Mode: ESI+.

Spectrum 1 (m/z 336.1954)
# TALL
294.1849 [C20H24NO+ loss of C2H2O]; 336.1950 [C22H26NO2+ precursor]
# MEDIUM
280.1695 [C19H22NO+ loss of C3H4O]; 291.1777; 318.1851 [C22H24NO+ loss of H2O]
# SHORT
238.1231 [C16H16NO+ loss of C6H10O]; 252.1744 [C18H22N+ loss of C4H4O2]; 266.1537 [C18H20NO+ loss of C4H6O]; 276.1741 [C20H22N+ loss of C2H4O2]; 295.1880; 308.2000 [C21H26NO+ loss of CO]
ID: Best ion formula, uncertain: C22H26NO2+. Elutes at 3.9 min.

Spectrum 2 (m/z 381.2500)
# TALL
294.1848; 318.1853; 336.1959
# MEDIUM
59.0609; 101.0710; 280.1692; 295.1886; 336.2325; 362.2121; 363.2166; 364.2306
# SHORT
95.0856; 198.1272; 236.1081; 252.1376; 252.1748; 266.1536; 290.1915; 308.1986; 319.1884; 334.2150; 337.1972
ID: Best ion formula, uncertain: C22H34N2NaO2+. This ion alone may not settle the call. Elutes at 4.0 min.

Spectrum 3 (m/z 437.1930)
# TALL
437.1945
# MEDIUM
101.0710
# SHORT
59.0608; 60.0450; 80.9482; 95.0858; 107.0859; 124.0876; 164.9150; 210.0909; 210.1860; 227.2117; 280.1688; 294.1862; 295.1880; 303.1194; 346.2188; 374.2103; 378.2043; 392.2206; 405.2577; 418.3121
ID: The ion is C24H30NaO6+. This scan alone may not settle the call. Elutes at 4.0 min.

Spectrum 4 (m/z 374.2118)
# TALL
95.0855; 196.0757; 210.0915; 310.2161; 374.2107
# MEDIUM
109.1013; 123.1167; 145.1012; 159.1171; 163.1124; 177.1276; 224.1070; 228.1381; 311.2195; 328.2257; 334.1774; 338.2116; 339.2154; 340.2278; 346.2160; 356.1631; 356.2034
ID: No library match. Ranked ion formulas (unconfirmed): C25H28NO2+, score 0.85. Top candidate: [M+H]+ of C25H27NO2. Assuming C25H28NO2+: assigned ions: 346.2160 C24H28NO+, 228.1381 C15H18NO+, 224.1070 C15H14NO+, 210.0915 C14H12NO+, 196.0757 C13H10NO+, 177.1276 C12H17O+, 163.1124 C11H15O+, 159.1171 C12H15+, 145.1012 C11H13+, 123.1167 C9H15+, 109.1013 C8H13+, 95.0855 C7H11+. Losses from the precursor: CO to 346.2160. Elutes at 4.0 min.

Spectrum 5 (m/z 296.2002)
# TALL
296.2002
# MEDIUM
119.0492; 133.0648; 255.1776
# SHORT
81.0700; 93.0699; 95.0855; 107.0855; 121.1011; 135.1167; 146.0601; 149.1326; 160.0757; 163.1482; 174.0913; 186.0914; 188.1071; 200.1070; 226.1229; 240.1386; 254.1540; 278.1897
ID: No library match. Formula: undetermined. Losses from the precursor: H2O to 278.1897, C3H6 to 254.1540, C4H8 to 240.1386. Low-mass fragments fit 163.1482 C12H19+, 149.1326 C11H17+, 135.1167 C10H15+, 121.1011 C9H13+, 107.0855 C8H11+, 95.0855 C7H11+, 93.0699 C7H9+, 81.0700 C6H9+. Elutes at 4.0 min.

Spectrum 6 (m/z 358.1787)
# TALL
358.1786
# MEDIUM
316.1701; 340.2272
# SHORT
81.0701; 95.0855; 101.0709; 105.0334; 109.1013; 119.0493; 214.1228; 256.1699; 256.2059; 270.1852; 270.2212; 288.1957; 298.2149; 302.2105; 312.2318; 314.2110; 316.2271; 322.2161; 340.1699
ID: Best ion formula, uncertain: C22H25NNaO2+. This ion alone may not settle the call. Elutes at 4.0 min.

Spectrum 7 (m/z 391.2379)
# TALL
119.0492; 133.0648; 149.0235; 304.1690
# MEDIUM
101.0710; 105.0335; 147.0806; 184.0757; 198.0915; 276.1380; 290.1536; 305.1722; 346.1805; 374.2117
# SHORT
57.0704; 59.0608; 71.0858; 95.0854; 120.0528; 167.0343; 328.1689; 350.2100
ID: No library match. Ranked ion formulas (unconfirmed): C25H31N2O2+, score 0.53; C17H35N4O4S+, score 0.47. Top candidate: [M+H]+ of C25H30N2O2. Assuming C25H31N2O2+: peaks explained: 374.2117 C25H28NO2+, 346.1805 C23H24NO2+, 328.1689 C23H22NO+, 304.1690 C21H22NO+, 290.1536 C20H20NO+, 276.1380 C19H18NO+, 198.0915 C13H12NO+, 184.0757 C12H10NO+, 147.0806 C10H11O+, 133.0648 C9H9O+, 119.0492 C8H7O+, 105.0335 C7H5O+, 101.0710 C4H9N2O+, 95.0854 C7H11+, 71.0858 C5H11+, 59.0608 C2H7N2+, 57.0704 C4H9+. Losses from the precursor: NH3 to 374.2117, C2H7N to 346.1805. Elutes at 4.0 min.

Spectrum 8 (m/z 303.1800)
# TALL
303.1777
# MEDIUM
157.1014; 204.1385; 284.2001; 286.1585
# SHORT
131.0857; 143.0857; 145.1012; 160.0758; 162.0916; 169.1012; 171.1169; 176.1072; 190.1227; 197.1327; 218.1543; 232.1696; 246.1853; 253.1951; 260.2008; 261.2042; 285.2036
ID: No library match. Formula: undetermined. Elutes at 4.1 min.

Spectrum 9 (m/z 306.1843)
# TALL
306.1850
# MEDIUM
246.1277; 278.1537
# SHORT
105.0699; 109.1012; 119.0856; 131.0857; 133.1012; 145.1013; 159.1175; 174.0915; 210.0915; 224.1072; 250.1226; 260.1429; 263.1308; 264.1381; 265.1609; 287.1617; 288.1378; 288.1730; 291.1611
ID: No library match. Ranked ion formulas (unconfirmed): C21H24NO+, score 0.77; C13H28N3O3S+, score 0.09. Assuming C21H24NO+: fragment formulas: 278.1537 C19H20NO+, 264.1381 C18H18NO+, 260.1429 C19H18N+, 250.1226 C17H16NO+, 246.1277 C18H16N+, 224.1072 C15H14NO+, 210.0915 C14H12NO+, 174.0915 C11H12NO+, 159.1175 C12H15+, 145.1013 C11H13+, 133.1012 C10H13+, 131.0857 C10H11+, 119.0856 C9H11+, 109.1012 C8H13+, 105.0699 C8H9+. Losses from the precursor: H2O to 288.1730, C2H4 to 278.1537, C3H6 to 264.1381, C2H6O to 260.1429. Elutes at 4.1 min.

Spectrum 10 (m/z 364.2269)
# TALL
364.2291 [C24H30NO2+ precursor]
# MEDIUM
74.0967 [C4H12N+]; 145.1012 [C11H13+]; 200.1073 [C13H14NO+]; 214.1228 [C14H16NO+]; 240.1386 [C16H18NO+]; 306.1841 [C21H24NO+ loss of C3H6O]; 328.1691; 336.2318 [C23H30NO+ loss of CO]; 346.1806; 346.2187
# SHORT
95.0857 [C7H11+]; 131.0854 [C10H11+]; 160.0755 [C10H10NO+]; 174.0914 [C11H12NO+]; 185.1325 [C14H17+]; 186.0912 [C12H12NO+]; 226.1229 [C15H16NO+]; 304.1682; 318.1863 [C22H24NO+ loss of C2H6O]; 318.2241; 322.1810 [C21H24NO2+ loss of C3H6]
ID: Best ion formula, uncertain: C24H30NO2+. Elutes at 4.1 min.
Candidates for C24H29NO2 [M+H]+, with the chance of each: CC12C=C(C#N)C(=O)C3(CCCC3)C1=CCC1C2CCC2(C)C(=O)CCC12, p=6% | [C-]#[N+]C1=CC2(C)C(=CCC3C2CCC2(C)C(=O)CCC32)C2(CCCC2)C1=O, p=5% | none of these, p=89%

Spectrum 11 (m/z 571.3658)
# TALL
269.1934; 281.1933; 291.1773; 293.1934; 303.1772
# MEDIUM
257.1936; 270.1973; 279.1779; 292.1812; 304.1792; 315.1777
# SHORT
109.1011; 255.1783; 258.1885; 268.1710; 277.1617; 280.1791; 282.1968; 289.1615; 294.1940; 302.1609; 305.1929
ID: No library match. Formula: undetermined. Low-mass fragments fit 109.1011 C8H13+. Elutes at 4.1 min.

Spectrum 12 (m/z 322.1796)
# TALL
294.1847 [C20H24NO+ loss of CO]
# MEDIUM
172.1121 [C12H14N+]; 198.0914 [C13H12NO+]; 280.1691 [C19H22NO+ loss of C2H2O]; 281.1957; 304.1688 [C21H22NO+ loss of H2O]; 322.1803 [C21H24NO2+ precursor]
# SHORT
95.0840; 158.0965 [C11H12N+]; 184.0758 [C12H10NO+]; 196.1121 [C14H14N+]; 252.1384 [C17H18NO+ loss of C4H6O]; 266.1537 [C18H20NO+ loss of C3H4O]; 295.1881
ID: Best ion formula, uncertain: C21H24NO2+. Elutes at 4.1 min.

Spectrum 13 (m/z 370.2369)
# TALL
101.0711; 119.0493 [C8H7O+]; 352.2289 [C23H30NO2+ loss of H2O]
# MEDIUM
59.0609; 95.0856 [C7H11+]; 105.0336 [C7H5O+]; 109.1013 [C8H13+]; 160.0757 [C10H10NO+]; 173.1328 [C13H17+]; 174.0916 [C11H12NO+]; 214.1230 [C14H16NO+]; 254.1533 [C17H20NO+]; 268.1696 [C18H22NO+]; 282.1852 [C19H24NO+ loss of C4H8O2]; 308.2010 [C21H26NO+ loss of C2H6O2]; 310.2153; 314.2114 [C20H28NO2+ loss of C3H4O]; 324.2323 [C22H30NO+ loss of CH2O2]; 326.2114 [C21H28NO2+ loss of C2H4O]; 328.1694; 328.2265 [C21H30NO2+ loss of C2H2O]; 334.2164 [C23H28NO+ loss of 2 H2O]
ID: Best ion formula, uncertain: C23H32NO3+. Elutes at 4.1 min.

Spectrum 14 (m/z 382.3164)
# TALL
89.0598 [C4H9O2+]
# MEDIUM
57.0703 [C4H9+]; 71.0858 [C5H11+]; 85.1013 [C6H13+]; 133.0860 [C6H13O3+]; 239.1489 [C10H23O6+]; 365.2900 [C19H41O6+ loss of NH3]
# SHORT
73.0650 [C4H9O+]; 101.0710; 177.1122 [C8H17O4+]; 215.2008; 364.2284
ID: Tentatively 3,6,9,12,15-Pentaoxatetracosan-1-ol, CCCCCCCCCOCCOCCOCCOCCOCCO or a related isomer (C19H40O6, [M+NH4]+). Likely class: Organooxygen compounds. Elutes at 4.1 min.
Candidates for C19H40O6 [M+NH4]+, with the chance of each: 3,6,9,12,15-Pentaoxatetracosan-1-ol, CCCCCCCCCOCCOCCOCCOCCOCCO, p=37% | CCC(C)CCCCCOCCOCCOCCOCCOCCO, p=7% | CCCCCCC(C)COCCOCCOCCOCCOCCO, p=7% | CCCC(C)CCCCOCCOCCOCCOCCOCCO, p=5% | CCCCCC(C)CCOCCOCCOCCOCCOCCO, p=5% | none of these, p=39%

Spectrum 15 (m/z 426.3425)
# TALL
89.0598 [C4H9O2+]
# MEDIUM
57.0704 [C4H9+]; 71.0858 [C5H11+]; 85.1013 [C6H13+]; 133.0860 [C6H13O3+]; 177.1122 [C8H17O4+]; 409.3164 [C21H45O7+ loss of NH3]
# SHORT
73.0651 [C4H9O+]; 215.2009 [C13H27O2+]; 283.1747 [C12H27O7+]
ID: Tentatively CCCCCCCCCOCCOCCOCCOCCOCCOCCO or a related isomer (C21H44O7, [M+NH4]+). Likely class: Organooxygen compounds. Elutes at 4.1 min.
Candidates for C21H44O7 [M+NH4]+, with the chance of each: CCCCCCCCCOCCOCCOCCOCCOCCOCCO, p=37% | CC(C)CCCCCCOCCOCCOCCOCCOCCOCCO (in silico), p=4% | none of these, p=59%

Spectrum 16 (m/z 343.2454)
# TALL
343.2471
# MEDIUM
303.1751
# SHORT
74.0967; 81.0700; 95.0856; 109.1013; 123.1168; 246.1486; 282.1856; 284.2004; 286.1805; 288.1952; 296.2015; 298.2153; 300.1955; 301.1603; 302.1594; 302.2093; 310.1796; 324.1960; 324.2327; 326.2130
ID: The ion is C17H36NaO5+. This ion alone may not settle the call. Elutes at 4.1 min.

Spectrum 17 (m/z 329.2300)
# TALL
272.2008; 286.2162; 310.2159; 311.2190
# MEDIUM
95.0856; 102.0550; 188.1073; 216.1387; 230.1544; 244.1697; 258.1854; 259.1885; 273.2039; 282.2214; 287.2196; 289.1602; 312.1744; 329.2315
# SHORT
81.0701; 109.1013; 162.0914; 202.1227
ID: Best ion formula, uncertain: C21H30NO2+. The selected precursor is its M+1 isotope peak. Elutes at 4.1 min.

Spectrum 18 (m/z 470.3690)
# TALL
89.0598 [C4H9O2+]; 133.0860 [C6H13O3+]
# MEDIUM
57.0704 [C4H9+]; 71.0859 [C5H11+]; 85.1013 [C6H13+]; 177.1120 [C8H17O4+]; 453.3428 [C23H49O8+ loss of NH3]
# SHORT
73.0651 [C4H9O+]; 101.0709; 117.0914 [C6H13O2+]; 127.1483 [C9H19+]; 215.2009 [C13H27O2+]; 259.2274; 327.2027 [C14H31O8+]; 470.3639 [C23H52NO8+ precursor]
ID: Tentatively CCCCCCCCCOCCOCCOCCOCCOCCOCCOCCO (C23H48O8, [M+NH4]+). Likely class: Organooxygen compounds. Elutes at 4.1 min.
Candidates for C23H48O8 [M+NH4]+, with the chance of each: CCCCCCCCCOCCOCCOCCOCCOCCOCCOCCO, p=61% | none of these, p=39%

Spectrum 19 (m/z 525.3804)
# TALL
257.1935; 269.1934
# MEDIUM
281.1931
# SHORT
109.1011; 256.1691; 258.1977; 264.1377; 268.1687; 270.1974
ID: Best ion formula, uncertain: C30H53O7+. This scan alone may not settle the call. Some main peaks are unassigned, so the spectrum may be mixed. Elutes at 4.1 min.

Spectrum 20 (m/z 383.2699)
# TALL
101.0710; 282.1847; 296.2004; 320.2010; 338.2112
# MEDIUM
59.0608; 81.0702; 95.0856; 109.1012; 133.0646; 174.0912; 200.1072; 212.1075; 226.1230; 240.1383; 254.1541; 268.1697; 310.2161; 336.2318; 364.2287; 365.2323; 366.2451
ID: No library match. Ranked ion formulas (unconfirmed): C24H35N2O2+, score 0.89. Top candidate: [M+H]+ of C24H34N2O2. Assuming C24H35N2O2+: assigned ions: 338.2112 C22H28NO2+, 336.2318 C23H30NO+, 320.2010 C22H26NO+, 310.2161 C21H28NO+, 296.2004 C20H26NO+, 282.1847 C19H24NO+, 268.1697 C18H22NO+, 254.1541 C17H20NO+, 240.1383 C16H18NO+, 226.1230 C15H16NO+, 212.1075 C14H14NO+, 200.1072 C13H14NO+, 174.0912 C11H12NO+, 133.0646 C9H9O+, 109.1012 C8H13+, 101.0710 C4H9N2O+, 95.0856 C7H11+, 81.0702 C6H9+, 59.0608 C2H7N2+. Losses from the precursor: C2H7N to 338.2112. Elutes at 4.2 min.

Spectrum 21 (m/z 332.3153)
# TALL
332.3158 [C19H42NO3+ precursor]
# MEDIUM
74.0603 [C3H8NO+]; 88.0758 [C4H10NO+]; 122.0812 [C4H12NO3+]; 284.2945 [C18H38NO+ loss of CH4O2]
# SHORT
56.0500 [C3H6N+]; 57.0704 [C4H9+]; 58.0656 [C3H8N+]; 60.0448 [C2H6NO+]; 71.0858 [C5H11+]; 85.1013 [C6H13+]; 86.0601 [C4H8NO+]; 118.0863 [C5H12NO2+]; 285.2979; 290.1534; 291.1759; 314.1899; 314.3049 [C19H40NO2+ loss of H2O]
ID: Best ion formula, uncertain: C19H42NO3+. Elutes at 4.2 min.
Candidates for C19H42NO3 [M]+, with the chance of each: CCCCCCCCCCCCCCC[N+](O)(CCO)CCO (in silico), p=14% | none of these, p=86%

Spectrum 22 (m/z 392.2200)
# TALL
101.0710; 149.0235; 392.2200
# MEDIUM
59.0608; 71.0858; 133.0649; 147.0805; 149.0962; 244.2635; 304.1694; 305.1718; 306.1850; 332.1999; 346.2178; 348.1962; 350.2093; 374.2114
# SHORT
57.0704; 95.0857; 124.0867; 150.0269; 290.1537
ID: Best ion formula, uncertain: C20H35KNO4+. This ion alone may not settle the call. Elutes at 4.2 min.

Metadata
Source given for the study: environmental samples
Mass spectrometer: Q Exactive
Preparation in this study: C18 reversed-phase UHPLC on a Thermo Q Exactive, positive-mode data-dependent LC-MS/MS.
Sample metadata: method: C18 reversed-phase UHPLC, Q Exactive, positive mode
Study: EMP 500 Metabolomics
